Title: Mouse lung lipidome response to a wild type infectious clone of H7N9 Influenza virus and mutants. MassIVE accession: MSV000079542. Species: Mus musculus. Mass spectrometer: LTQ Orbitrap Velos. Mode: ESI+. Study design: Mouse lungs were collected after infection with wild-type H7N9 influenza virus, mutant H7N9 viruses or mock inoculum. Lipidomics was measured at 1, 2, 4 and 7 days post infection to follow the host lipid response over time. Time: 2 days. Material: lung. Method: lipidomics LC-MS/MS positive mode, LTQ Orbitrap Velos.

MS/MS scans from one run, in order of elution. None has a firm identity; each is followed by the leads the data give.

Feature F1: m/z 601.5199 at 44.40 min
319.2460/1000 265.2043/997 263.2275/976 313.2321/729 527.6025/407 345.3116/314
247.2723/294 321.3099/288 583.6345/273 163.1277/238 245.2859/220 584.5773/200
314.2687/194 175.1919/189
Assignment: Ion formula probably C39H69O4+. A better scan would help confirm this. Much of the strong signal is not assigned to this ion.

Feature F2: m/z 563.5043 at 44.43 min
563.5038/1000[C36H67O4+ (precursor)] 95.0857/519[C7H11+] 109.1013/336[C8H13+] 135.1170/236[C10H15+] 121.1013/214[C9H13+] 251.2368/186[C17H31O+]
97.1014/178[C7H13+] 123.1169/173[C9H15+] 239.2373/121[C16H31O+] 111.1168/106[C8H15+] 282.9749/96 137.1328/95[C10H17+]
149.1326/91[C11H17+] 233.2262/84[C17H29+]
Assignment: Ion formula probably C36H67O4+.

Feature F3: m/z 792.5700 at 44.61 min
575.5038/1000[C37H67O4+] 184.0733/817[C5H15NO4P+] 198.9743/625 109.1012/163[C8H13+] 95.0859/138[C7H11+] 313.2723/127
337.2739/93[C21H37O3+] 465.2332/84 123.1176/80[C9H15+] 97.1011/68[C7H13+] 509.1986/68 703.6067/61
463.2189/61 607.5575/57
Assignment: Ion formula probably C42H83NO10P+. A better scan would help confirm this. (p = 0.63)

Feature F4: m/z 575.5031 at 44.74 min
95.0857/1000[C7H11+] 575.5032/861[C37H67O4+ (precursor)] 109.1013/654[C8H13+] 123.1168/468[C9H15+] 97.1014/229[C7H13+] 121.1012/221[C9H13+]
137.1325/200[C10H17+] 263.2369/176[C18H31O+] 107.0856/167[C8H11+] 135.1168/164[C10H15+] 93.0700/161[C7H9+] 239.2369/148[C16H31O+]
133.1011/131[C10H13+] 147.1168/101[C11H15+]
Assignment: Ion formula probably C37H67O4+. (p = 0.56)

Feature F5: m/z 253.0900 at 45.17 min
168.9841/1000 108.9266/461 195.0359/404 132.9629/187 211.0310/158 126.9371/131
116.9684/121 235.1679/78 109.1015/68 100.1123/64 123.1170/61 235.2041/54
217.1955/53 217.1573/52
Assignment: By mass alone: 123.1170 C9H15+, 109.1015 C8H13+. No confident formula. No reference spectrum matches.

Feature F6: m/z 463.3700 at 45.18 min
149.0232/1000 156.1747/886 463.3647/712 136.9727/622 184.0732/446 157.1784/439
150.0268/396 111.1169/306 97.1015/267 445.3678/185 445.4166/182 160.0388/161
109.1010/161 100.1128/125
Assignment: By mass alone: 156.1747 C10H22N+, 111.1169 C8H15+, 109.1010 C8H13+, 100.1128 C6H14N+, 97.1015 C7H13+. No confident formula. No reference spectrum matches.

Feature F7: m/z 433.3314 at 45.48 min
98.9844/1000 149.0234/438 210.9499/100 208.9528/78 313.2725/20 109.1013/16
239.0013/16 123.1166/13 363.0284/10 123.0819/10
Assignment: Ion formula probably C27H45O4+. Much of the strong signal is not assigned to this ion.

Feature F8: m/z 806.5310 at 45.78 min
184.0734/1000[C5H15NO4P+] 102.0552/198[C4H8NO2+] 195.0361/181 607.5099/101 185.0772/99 116.9682/83
806.5310/58[C45H77NO9P+ (precursor)] 533.4708/55 625.5186/48 186.0780/33 207.9980/29 196.0394/26
124.9998/24 589.5143/24
Assignment: Ion formula probably C45H77NO9P+.

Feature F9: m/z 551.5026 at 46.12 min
551.5030/1000[C35H67O4+ (precursor)] 95.0857/491[C7H11+] 109.1014/361[C8H13+] 239.2371/260[C16H31O+] 123.1169/208[C9H15+] 97.1014/170[C7H13+]
137.1326/112[C10H17+] 111.1170/61[C8H15+] 221.2267/55[C16H29+] 151.1482/38[C11H19+] 125.1326/36[C9H17+] 165.1637/28[C12H21+]
121.1014/28[C9H13+] 135.1171/21[C10H15+]
Assignment: The ion is C35H67O4+. Class: Glycerolipids. (p = 1.00)

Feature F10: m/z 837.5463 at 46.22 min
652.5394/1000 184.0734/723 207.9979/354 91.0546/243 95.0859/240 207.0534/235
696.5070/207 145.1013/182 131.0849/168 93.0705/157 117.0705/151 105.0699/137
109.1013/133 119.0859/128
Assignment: The ion is C46H79NO10P+. Class: Glycerophospholipids. What was isolated is the M+1 isotope of that ion. (p = 0.93)

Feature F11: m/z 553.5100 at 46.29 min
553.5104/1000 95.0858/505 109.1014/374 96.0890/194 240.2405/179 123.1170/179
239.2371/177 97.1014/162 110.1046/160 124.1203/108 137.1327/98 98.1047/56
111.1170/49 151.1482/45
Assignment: By mass alone: 151.1482 C11H19+, 137.1327 C10H17+, 123.1170 C9H15+, 111.1170 C8H15+, 109.1014 C8H13+, 97.1014 C7H13+, 95.0858 C7H11+. No confident formula. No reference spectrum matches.

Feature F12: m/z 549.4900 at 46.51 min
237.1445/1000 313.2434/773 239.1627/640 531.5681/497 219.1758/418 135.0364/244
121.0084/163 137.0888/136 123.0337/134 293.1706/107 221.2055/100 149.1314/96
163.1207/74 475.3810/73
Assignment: The ion is C35H65O4+. A better scan would help confirm this.

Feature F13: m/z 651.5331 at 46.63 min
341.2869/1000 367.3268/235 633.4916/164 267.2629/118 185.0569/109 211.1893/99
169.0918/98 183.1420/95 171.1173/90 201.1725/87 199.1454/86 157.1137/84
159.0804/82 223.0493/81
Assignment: The ion is C43H71O4+. A better scan would help confirm this.

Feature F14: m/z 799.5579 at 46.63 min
184.0732/1000[C5H15NO4P+] 219.1742/373[C15H23O+] 193.0375/306[C5H10N2O4P+] 185.0772/120 363.1797/114 552.5076/70
234.1606/70 124.9994/56[C2H6O4P+] 464.4366/37 328.2759/35 95.0858/35 561.7312/35
690.5568/34 499.9736/34
Assignment: Ion formula probably C43H80N2O9P+. Another ion of the same compound would help confirm this. (p = 0.56)

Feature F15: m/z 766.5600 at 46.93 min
184.0732/1000[C5H15NO4P+] 198.9742/792 511.2385/78 489.2629/76 625.5103/76 216.9848/58
341.3069/49[C21H41O3+] 100.1122/38 159.1172/34 210.7503/34 188.9631/34 265.2079/33
227.2646/32 204.1620/29
Assignment: Ion formula probably C40H81NO10P+. A better scan would help confirm this. (p = 0.75)

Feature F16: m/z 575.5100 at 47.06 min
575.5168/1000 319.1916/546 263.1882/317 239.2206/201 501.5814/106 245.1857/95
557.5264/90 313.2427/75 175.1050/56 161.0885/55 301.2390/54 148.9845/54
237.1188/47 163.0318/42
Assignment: No confident formula. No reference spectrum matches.

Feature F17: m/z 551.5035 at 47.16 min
551.5031/1000[C35H67O4+ (precursor)] 95.0857/490[C7H11+] 109.1014/346[C8H13+] 239.2371/268[C16H31O+] 123.1170/191[C9H15+] 97.1014/153[C7H13+]
137.1326/95[C10H17+] 351.3087/82 111.1170/56[C8H15+] 221.2264/55[C16H29+] 350.3056/47 151.1483/36[C11H19+]
125.1325/35[C9H17+] 165.1637/28[C12H21+]
Assignment: The ion is C35H67O4+. Class: Glycerolipids. (p = 1.00)

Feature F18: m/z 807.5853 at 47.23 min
184.0732/1000[C5H15NO4P+] 185.0769/207 195.0355/137 186.0774/92 116.9679/71 196.0389/34
124.9995/33 577.5080/24 286.9609/18 746.7698/18 578.4998/17 415.7873/16
166.9201/16 423.5213/15
Assignment: Likely the lipid PC 34:2;O2 (C42H80NO10P, [M+NH4]+). (p = 0.78)

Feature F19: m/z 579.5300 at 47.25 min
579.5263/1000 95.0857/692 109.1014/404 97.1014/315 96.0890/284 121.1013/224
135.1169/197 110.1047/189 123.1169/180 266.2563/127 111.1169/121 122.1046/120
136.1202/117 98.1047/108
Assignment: By mass alone: 135.1169 C10H15+, 123.1169 C9H15+, 121.1013 C9H13+, 111.1169 C8H15+, 109.1014 C8H13+, 97.1014 C7H13+, 95.0857 C7H11+. No confident formula. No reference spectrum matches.

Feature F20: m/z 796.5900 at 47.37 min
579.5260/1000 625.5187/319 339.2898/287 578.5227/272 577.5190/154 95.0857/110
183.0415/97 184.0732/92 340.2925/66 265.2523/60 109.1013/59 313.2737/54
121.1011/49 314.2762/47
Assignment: By mass alone: 109.1013 C8H13+, 95.0857 C7H11+. No confident formula. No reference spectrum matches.

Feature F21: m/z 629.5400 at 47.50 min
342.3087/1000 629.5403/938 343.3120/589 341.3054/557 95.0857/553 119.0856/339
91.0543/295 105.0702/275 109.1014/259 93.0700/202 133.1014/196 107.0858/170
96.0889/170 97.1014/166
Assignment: By mass alone: 133.1014 C10H13+, 119.0856 C9H11+, 109.1014 C8H13+, 107.0858 C8H11+, 105.0702 C8H9+, 97.1014 C7H13+, 95.0857 C7H11+, 93.0700 C7H9+, 91.0543 C7H7+. No confident formula. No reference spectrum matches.

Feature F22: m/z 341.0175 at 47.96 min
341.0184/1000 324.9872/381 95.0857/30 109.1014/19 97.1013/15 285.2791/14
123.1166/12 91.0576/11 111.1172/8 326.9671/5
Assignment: By mass alone: 109.1014 C8H13+, 95.0857 C7H11+. Candidate ion formulas, none certain: C10H15O9P2+ (81% of fragment height). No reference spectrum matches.

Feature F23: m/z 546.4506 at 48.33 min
100.1123/1000[C6H14N+] 528.4799/103 123.0809/25 133.0867/22 277.2152/19 95.0860/18
266.2611/17 259.9344/16 184.0730/16 238.1070/16 101.9931/14
Assignment: Ion formula probably C34H60NO4+. (p = 0.64)

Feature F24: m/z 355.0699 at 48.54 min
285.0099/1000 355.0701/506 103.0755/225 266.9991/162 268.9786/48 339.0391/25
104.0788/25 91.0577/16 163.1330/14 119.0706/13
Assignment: Reads as siloxane background ion. (p = 0.95)

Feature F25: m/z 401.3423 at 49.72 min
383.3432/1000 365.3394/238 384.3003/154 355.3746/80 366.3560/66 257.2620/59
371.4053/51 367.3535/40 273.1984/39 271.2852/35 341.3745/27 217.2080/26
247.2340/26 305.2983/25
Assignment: The ion is C27H45O2+. A better scan would help confirm this. Much of the strong signal is not assigned to this ion.

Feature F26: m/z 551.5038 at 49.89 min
551.5035/1000[C35H67O4+ (precursor)] 95.0858/463[C7H11+] 109.1014/354[C8H13+] 239.2372/267[C16H31O+] 123.1170/205[C9H15+] 97.1015/155[C7H13+]
137.1327/94[C10H17+] 221.2265/54[C16H29+] 111.1171/53[C8H15+] 125.1328/39[C9H17+] 151.1485/36[C11H19+] 165.1638/29[C12H21+]
184.0740/22 139.1485/10
Assignment: The ion is C35H67O4+. (p = 1.00)

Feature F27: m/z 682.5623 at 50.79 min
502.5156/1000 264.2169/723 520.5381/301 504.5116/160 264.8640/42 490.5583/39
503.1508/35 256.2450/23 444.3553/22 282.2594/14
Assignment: The ion is C40H76NO7+. A better scan would help confirm this.

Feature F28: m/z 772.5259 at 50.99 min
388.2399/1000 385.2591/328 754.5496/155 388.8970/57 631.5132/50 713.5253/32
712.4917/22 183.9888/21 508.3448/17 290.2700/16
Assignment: Likely the lipid PE O-40:9 (C45H74NO7P, [M+H]+). A better scan would help confirm this. (p = 0.89)

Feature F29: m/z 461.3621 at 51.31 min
149.0233/1000[C8H5O3+] 388.2935/29 109.1001/28 155.8604/28 394.8365/28 308.1040/27
217.0054/25 141.0609/24
Assignment: Ion formula probably C29H49O4+. (p = 0.61).
Structure candidates for C29H48O4 [M+H]+, most likely first: 1-O-decyl 2-O-undecyl benzene-1,2-dicarboxylate, CCCCCCCCCCCOC(=O)c1ccccc1C(=O)OCCCCCCCCCC, p=0.16; 1-O-decyl 2-O-(9-methyldecyl) benzene-1,2-dicarboxylate, CCCCCCCCCCOC(=O)c1ccccc1C(=O)OCCCCCCCCC(C)C, p=0.05; 1-O-hexadecyl 2-O-(3-methylbutyl) benzene-1,2-dicarboxylate, CCCCCCCCCCCCCCCCOC(=O)c1ccccc1C(=O)OCCC(C)C, p=0.04; 2-O-hexan-3-yl 1-O-pentadecyl benzene-1,2-dicarboxylate, CCCCCCCCCCCCCCCOC(=O)c1ccccc1C(=O)OC(CC)CCC, p=0.03; 2-O-(8-methylnonyl) 1-O-undecyl benzene-1,2-dicarboxylate, CCCCCCCCCCCOC(=O)c1ccccc1C(=O)OCCCCCCCC(C)C, p=0.03; none of these, p=0.69
